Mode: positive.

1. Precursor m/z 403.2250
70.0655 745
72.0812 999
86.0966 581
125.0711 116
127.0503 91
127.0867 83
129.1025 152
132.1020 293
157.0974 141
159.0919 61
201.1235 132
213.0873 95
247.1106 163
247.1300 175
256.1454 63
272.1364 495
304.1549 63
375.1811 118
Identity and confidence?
Low-mass fragments fit 159.0919 C10H11N2+, 157.0974 C7H13N2O2+, 132.1020 C6H14NO2+, 129.1025 C6H13N2O+, 127.0867 C6H11N2O+, 127.0503 C5H7N2O2+, 125.0711 C6H9N2O+, 86.0966 C5H12N+, 72.0812 C4H10N+, 70.0655 C4H8N+. Tentative formulas, best first: C22H31N2O5+ (score 0.09, explains 91%). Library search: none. Observed at 107 s.

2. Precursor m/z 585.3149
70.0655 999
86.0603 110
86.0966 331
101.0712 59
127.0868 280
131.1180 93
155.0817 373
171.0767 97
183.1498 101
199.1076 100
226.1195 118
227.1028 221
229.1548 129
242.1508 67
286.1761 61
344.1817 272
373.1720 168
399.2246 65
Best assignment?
Low-mass fragments fit 171.0767 C7H11N2O3+, 155.0817 C7H11N2O2+, 131.1180 C6H15N2O+, 127.0868 C6H11N2O+, 101.0712 C4H9N2O+, 86.0966 C5H12N+, 86.0603 C4H8NO+, 70.0655 C4H8N+. No confident formula. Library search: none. Observed at 129 s.

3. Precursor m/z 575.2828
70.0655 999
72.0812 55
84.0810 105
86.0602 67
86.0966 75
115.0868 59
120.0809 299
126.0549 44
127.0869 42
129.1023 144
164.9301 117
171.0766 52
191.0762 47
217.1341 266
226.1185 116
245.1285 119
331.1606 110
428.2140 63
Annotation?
[M+H]+ of C27H38N6O8; probably NC(=O)CCC(NC(=O)C1CCCN1C(=O)C1CCCN1C(=O)C(N)Cc1ccccc1)C(=O)NC(CO)C(=O)O or a near isomer. Observed at 40 s.
Chance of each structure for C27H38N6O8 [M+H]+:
  NC(=O)CCC(NC(=O)C1CCCN1C(=O)C1CCCN1C(=O)C(N)Cc1ccccc1)C(=O)NC(CO)C(=O)O, p=71%
  other, p=29%
Peak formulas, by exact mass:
  70.0655 = C4H8N+
  72.0812 = C4H10N+
  84.0810 = C5H10N+
  86.0602 = C4H8NO+
  86.0966 = C5H12N+
  115.0868 = C5H11N2O+
  120.0809 = C8H10N+
  126.0549 = C6H8NO2+
  127.0869 = C6H11N2O+
  129.1023 = C6H13N2O+
  171.0766 = C7H11N2O3+
  217.1341 = C13H17N2O+
  226.1185 = C10H16N3O3+
  245.1285 = C14H17N2O2+
  331.1606 = C13H23N4O6+
  428.2140 = C18H30N5O7+

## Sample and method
Organism or sample type: Bacteroides thetaiotaomicron
Instrument: Q Exactive
Preparation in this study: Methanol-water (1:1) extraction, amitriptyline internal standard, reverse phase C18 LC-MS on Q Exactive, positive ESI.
Treatment: phloretin
Dose: 100 uL
Time: 12 h
Material: culture supernatant
Strain: VPI-5482
Setting: anaerobic
Medium: diluted BHI
Method: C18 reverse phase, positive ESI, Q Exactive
Extract: methanol-water (1:1)
Dataset: Bacteroides thetaiotaomicron
